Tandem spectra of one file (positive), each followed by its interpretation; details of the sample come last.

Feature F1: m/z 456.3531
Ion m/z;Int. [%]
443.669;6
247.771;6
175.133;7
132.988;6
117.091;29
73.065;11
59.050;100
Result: Ion C22H50NO8+, likely [M+NH4]+ of C22H46O8; structure open. Retention time: 4.0 min.
Annotated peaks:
  175.133 = C9H19O3+
  117.091 = C6H13O2+
  73.065 = C4H9O+
  59.050 = C3H7O+

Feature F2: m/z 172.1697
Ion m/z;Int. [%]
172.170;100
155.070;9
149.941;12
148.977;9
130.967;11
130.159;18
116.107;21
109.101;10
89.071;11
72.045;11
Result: Ion C10H22NO+, likely [M+H]+ of C10H21NO; structure open. Retention time: 4.0 min.

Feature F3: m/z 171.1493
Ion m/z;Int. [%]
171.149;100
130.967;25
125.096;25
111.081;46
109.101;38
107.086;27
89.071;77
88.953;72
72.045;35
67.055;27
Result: Ion formula probably C9H19N2O+. Retention time: 3.0 min.
Annotated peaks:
  171.149 = C9H19N2O+ (precursor)
  125.096 = C8H13O+ (CH6N2 lost)
  111.081 = C7H11O+ (C2H8N2 lost)
  109.101 = C8H13+ (CH6N2O lost)
  107.086 = C8H11+ (CH8N2O lost)
  89.071 = C3H9N2O+ (C6H10 lost)
  72.045 = C3H6NO+ (C6H13N lost)
  67.055 = C5H7+ (C4H12N2O lost)

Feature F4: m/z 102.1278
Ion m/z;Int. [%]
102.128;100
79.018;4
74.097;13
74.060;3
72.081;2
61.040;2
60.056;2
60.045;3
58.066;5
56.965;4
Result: Ion C6H16N+, likely [M+H]+ of C6H15N; structure open. Retention time: 3.5 min.
Annotated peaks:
  102.128 = C6H16N+ (precursor)
  74.097 = C4H12N+ (C2H4 lost)
  72.081 = C4H10N+ (C2H6 lost)
  58.066 = C3H8N+ (C3H8 lost)
Chance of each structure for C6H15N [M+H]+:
  Triethylamine, CCN(CC)CC, p=43%
  none of these, p=57%

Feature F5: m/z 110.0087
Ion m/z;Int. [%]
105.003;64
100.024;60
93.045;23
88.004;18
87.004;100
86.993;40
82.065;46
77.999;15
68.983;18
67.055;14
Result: Probably not a sample metabolite as such: magnesium adduct ion, MgC3H4NO2+. Retention time: 4.1 min.

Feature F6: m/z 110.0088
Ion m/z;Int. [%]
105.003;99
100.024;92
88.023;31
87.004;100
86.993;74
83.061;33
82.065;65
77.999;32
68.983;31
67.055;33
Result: Probably not a sample metabolite as such: magnesium adduct ion, MgC3H4NO2+. Retention time: 3.2 min.

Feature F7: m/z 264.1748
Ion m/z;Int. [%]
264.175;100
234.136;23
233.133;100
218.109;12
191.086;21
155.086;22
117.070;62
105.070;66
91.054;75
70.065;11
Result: [M+H]+ of C19H21N, probably Nortriptyline, CNCCC=C1c2ccccc2CCc2ccccc21. Retention time: 3.6 min.
Annotated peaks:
  264.175 = C19H22N+ (precursor)
  233.133 = C18H17+ (CH5N lost)
  218.109 = C17H14+•
  191.086 = C15H11+ (C4H11N lost)
  155.086 = C12H11+ (C7H11N lost)
  117.070 = C9H9+ (C10H13N lost)
  105.070 = C8H9+ (C11H13N lost)
  91.054 = C7H7+ benzyl/tropylium
  70.065 = C4H8N+ (C15H14 lost)
Chance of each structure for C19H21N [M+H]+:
  Nortriptyline, CNCCC=C1c2ccccc2CCc2ccccc21, p=73%
  none of these, p=27%

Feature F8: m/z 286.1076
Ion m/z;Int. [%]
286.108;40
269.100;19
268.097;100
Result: [M+H]+ of C16H15NO4, probably Coumarin 343, O=C(O)c1cc2cc3c4c(c2oc1=O)CCCN4CCC3. Retention time: 4.1 min.
Annotated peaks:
  286.108 = C16H16NO4+ (precursor)
  268.097 = C16H14NO3+ (H2O lost)
Chance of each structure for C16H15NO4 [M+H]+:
  Coumarin 343, O=C(O)c1cc2cc3c4c(c2oc1=O)CCCN4CCC3, p=82%
  none of these, p=18%

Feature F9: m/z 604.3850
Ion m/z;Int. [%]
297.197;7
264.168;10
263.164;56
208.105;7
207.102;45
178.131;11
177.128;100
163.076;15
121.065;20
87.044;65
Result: [M+NH4]+ of C34H50O8, probably Cc1cc(CCC(=O)OCCOCCOCCOC(=O)CCc2cc(C)c(O)c(C(C)(C)C)c2)cc(C(C)(C)C)c1O. Retention time: 3.3 min.
Annotated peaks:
  263.164 = C16H23O3+ (piece *CCOC(=O)CCc1cc(C)c(O)c(C(C)(C)C)c1)
  207.102 = C12H15O3+
  177.128 = C12H17O+ (piece *Cc1cc(C)c(O)c(C(C)(C)C)c1)
  163.076 = C10H11O2+
  121.065 = C8H9O+
  87.044 = C4H7O2+
Chance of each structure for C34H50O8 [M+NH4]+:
  Cc1cc(CCC(=O)OCCOCCOCCOC(=O)CCc2cc(C)c(O)c(C(C)(C)C)c2)cc(C(C)(C)C)c1O, p=84%
  none of these, p=16%

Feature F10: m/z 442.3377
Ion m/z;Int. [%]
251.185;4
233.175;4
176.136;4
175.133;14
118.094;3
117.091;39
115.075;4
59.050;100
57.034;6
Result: [M+NH4]+ of C21H44O8, probably PPG (7), CC(O)COC(C)COC(C)COC(C)COC(C)COC(C)COC(C)CO. Likely class: Organooxygen compounds. Retention time: 3.5 min.
Annotated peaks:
  175.133 = C9H19O3+
  117.091 = C6H13O2+
  59.050 = C3H7O+
  57.034 = C3H5O+
Chance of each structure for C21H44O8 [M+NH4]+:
  PPG (7), CC(O)COC(C)COC(C)COC(C)COC(C)COC(C)COC(C)CO, p=85%
  CC(O)COCC(C)OCC(C)OCC(C)OCC(C)OCC(C)OCC(C)O, p=3%
  none of these, p=12%

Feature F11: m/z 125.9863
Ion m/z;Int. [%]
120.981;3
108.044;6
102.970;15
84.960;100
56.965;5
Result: Probably not a sample metabolite as such: calcium adduct ion, CaC3H4NO2+. Retention time: 4.1 min.

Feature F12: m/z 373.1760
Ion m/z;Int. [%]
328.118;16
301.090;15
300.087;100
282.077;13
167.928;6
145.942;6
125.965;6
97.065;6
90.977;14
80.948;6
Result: Mass differences fit C2H7N to 328.118. Fragments with one fitting formula: 97.065 C6H9O+. Formula candidates: C20H25N2O5+ 0.38. Retention time: 3.7 min.

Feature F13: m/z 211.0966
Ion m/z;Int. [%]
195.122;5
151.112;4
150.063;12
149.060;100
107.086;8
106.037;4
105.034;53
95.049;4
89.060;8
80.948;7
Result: [M+H]+ of C11H14O4, probably 2-(2-Hydroxyethoxy)ethyl benzoate, O=C(OCCOCCO)c1ccccc1. Retention time: 3.0 min.
Annotated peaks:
  149.060 = C9H9O2+ (piece *CCOC(=O)c1ccccc1)
  107.086 = C8H11+ (C3H4O4 lost)
  105.034 = C7H5O+ benzoyl
  89.060 = C4H9O2+ (piece *CCOCCO)
Chance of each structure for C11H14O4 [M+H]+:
  2-(2-Hydroxyethoxy)ethyl benzoate, O=C(OCCOCCO)c1ccccc1, p=72%
  none of these, p=28%

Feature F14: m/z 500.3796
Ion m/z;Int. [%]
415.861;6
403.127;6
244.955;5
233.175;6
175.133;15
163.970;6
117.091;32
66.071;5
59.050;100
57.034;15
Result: [M+NH4]+ of C24H50O9, probably PPG (8), CC(O)COC(C)COC(C)COC(C)COC(C)COC(C)COC(C)COC(C)CO. Retention time: 3.8 min.
Annotated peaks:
  233.175 = C12H25O4+
  175.133 = C9H19O3+
  117.091 = C6H13O2+
  59.050 = C3H7O+
  57.034 = C3H5O+
Chance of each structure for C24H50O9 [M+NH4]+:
  PPG (8), CC(O)COC(C)COC(C)COC(C)COC(C)COC(C)COC(C)COC(C)CO, p=70%
  CC(O)COC(C)COC(C)COC(C)COCC(C)OCC(C)OCC(C)OCC(C)O, p=6%
  none of these, p=24%

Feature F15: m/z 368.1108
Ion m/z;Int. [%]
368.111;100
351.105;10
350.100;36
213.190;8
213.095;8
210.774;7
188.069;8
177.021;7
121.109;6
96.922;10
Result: Ion formula C18H19NNaO6+; adduct and structure open. This ion alone may not settle the call. Retention time: 3.2 min.

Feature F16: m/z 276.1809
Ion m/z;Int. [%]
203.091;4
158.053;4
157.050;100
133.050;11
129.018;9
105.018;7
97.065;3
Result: Ion formula probably C13H26NO5+. This ion alone may not settle the call. Some main peaks are unassigned, so the spectrum may be mixed. Retention time: 3.5 min.

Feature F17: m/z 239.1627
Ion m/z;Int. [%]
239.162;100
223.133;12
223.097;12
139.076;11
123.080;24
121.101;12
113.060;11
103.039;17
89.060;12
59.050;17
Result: Fragments with one fitting formula: 139.076 C8H11O2+, 123.080 C8H11O+, 121.101 C9H13+, 113.060 C6H9O2+, 103.039 C4H7O3+, 89.060 C4H9O2+, 59.050 C3H7O+. Often a marker: 89.060 (polyethylene glycol unit); isomers are possible. Retention time: 3.0 min.

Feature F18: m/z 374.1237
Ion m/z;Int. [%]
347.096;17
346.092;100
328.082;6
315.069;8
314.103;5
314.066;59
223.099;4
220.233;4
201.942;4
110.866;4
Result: Mass differences fit C2H4 to 346.092. Formula candidates: C19H20NO7+ 0.90. Under C19H20NO7+: assigned ions: 346.092 C17H16NO7+, 328.082 C17H14NO6+, 314.103 C17H16NO5+, 314.066 C16H12NO6+. Retention time: 3.5 min.

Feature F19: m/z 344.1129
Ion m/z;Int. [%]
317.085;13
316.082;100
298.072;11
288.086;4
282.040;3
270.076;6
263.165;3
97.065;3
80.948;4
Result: Ion C18H18NO6+, likely [M+H]+ of C18H17NO6; structure open. Retention time: 3.3 min.
Annotated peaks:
  316.082 = C16H14NO6+ (C2H4 lost)
  298.072 = C16H12NO5+ (C2H6O lost)
  270.076 = C15H12NO4+ (C3H6O2 lost)

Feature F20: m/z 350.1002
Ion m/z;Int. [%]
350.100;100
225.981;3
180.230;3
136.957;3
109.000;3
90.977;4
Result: Ion formula C18H17NNaO5+; adduct and structure open. This ion alone may not settle the call. Retention time: 3.7 min.

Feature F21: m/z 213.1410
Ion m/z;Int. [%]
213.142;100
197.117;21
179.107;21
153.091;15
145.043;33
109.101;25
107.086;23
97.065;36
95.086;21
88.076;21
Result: Fragments with one fitting formula: 109.101 C8H13+, 107.086 C8H11+, 95.086 C7H11+. Retention time: 3.1 min.

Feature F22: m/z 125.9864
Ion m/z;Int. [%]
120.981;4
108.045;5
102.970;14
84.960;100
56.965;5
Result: Probably not a sample metabolite as such: calcium adduct ion, CaC3H4NO2+. Retention time: 3.4 min.

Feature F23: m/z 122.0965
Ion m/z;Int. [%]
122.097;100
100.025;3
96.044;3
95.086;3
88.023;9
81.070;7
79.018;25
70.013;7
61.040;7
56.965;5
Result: Ion formula probably C8H12N+. This ion alone may not settle the call. Retention time: 3.8 min.

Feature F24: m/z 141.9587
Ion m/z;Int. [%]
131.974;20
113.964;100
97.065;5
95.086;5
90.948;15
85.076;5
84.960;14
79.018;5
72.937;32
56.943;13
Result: Reads as inorganic or metal-containing ion. Retention time: 3.1 min.

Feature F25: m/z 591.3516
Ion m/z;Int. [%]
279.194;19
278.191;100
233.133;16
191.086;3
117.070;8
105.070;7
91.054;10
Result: Fragments with one fitting formula: 117.070 C9H9+, 105.070 C8H9+, 91.054 C7H7+. Retention time: 3.6 min.

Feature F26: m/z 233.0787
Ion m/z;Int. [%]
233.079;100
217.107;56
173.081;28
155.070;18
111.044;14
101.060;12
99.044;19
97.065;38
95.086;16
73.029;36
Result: Ion C11H14NaO4+, likely [M+Na]+ of C11H14O4; structure open. This ion alone may not settle the call. Retention time: 3.0 min.
Annotated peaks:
  233.079 = C11H14NaO4+ (precursor)
  173.081 = C8H13O4+ (C3HNa lost)
  155.070 = C8H11O3+ (C3H3NaO lost)
  111.044 = C6H7O2+ (C5H7NaO2 lost)
  101.060 = C5H9O2+ (C6H5NaO2 lost)
  99.044 = C5H7O2+ (C6H7NaO2 lost)
  97.065 = C6H9O+ (C5H5NaO3 lost)
  95.086 = C7H11+ (C4H3NaO4 lost)
  73.029 = C3H5O2+ (C8H9NaO2 lost)

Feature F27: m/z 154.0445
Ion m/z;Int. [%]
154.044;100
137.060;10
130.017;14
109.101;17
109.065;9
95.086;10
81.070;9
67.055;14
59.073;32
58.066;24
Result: Fragments with one fitting formula: 109.065 C7H9O+, 81.070 C6H9+, 67.055 C5H7+. Retention time: 3.8 min.

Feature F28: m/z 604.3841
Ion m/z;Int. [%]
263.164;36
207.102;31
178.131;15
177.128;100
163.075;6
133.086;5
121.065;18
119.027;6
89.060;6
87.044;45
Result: [M+NH4]+ of C34H50O8, probably Cc1cc(CCC(=O)OCCOCCOCCOC(=O)CCc2cc(C)c(O)c(C(C)(C)C)c2)cc(C(C)(C)C)c1O. Retention time: 4.1 min.
Annotated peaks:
  263.164 = C16H23O3+ (piece *CCOC(=O)CCc1cc(C)c(O)c(C(C)(C)C)c1)
  207.102 = C12H15O3+
  177.128 = C12H17O+ (piece *Cc1cc(C)c(O)c(C(C)(C)C)c1)
  163.075 = C10H11O2+
  121.065 = C8H9O+
  87.044 = C4H7O2+
Chance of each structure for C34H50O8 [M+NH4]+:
  Cc1cc(CCC(=O)OCCOCCOCCOC(=O)CCc2cc(C)c(O)c(C(C)(C)C)c2)cc(C(C)(C)C)c1O, p=82%
  none of these, p=18%

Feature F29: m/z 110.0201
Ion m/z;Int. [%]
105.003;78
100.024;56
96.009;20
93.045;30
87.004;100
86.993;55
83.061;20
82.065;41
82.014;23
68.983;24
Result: Probably not a sample metabolite as such: magnesium adduct ion, MgC2H4N3O+. Retention time: 4.1 min.

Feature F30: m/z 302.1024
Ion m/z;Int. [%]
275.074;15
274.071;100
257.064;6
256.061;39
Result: Ion formula probably C16H16NO5+. Retention time: 3.9 min.
Annotated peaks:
  274.071 = C14H12NO5+ (C2H4 lost)
  256.061 = C14H10NO4+ (C2H6O lost)
Chance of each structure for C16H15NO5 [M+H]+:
  CCOC(=O)c1cn2c(cc1=O)-c1cc(O)c(O)cc1CC2, p=7%
  CCOC(=O)c1cn2c3c(cc(OC)cc3c1=O)C(=O)CC2, p=7%
  none of these, p=86%

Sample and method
MS platform: Q Exactive
Study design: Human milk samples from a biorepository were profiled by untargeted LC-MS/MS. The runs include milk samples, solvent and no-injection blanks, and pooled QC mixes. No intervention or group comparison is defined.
Run type: pooled QC
Method: pooled QC mix
MassIVE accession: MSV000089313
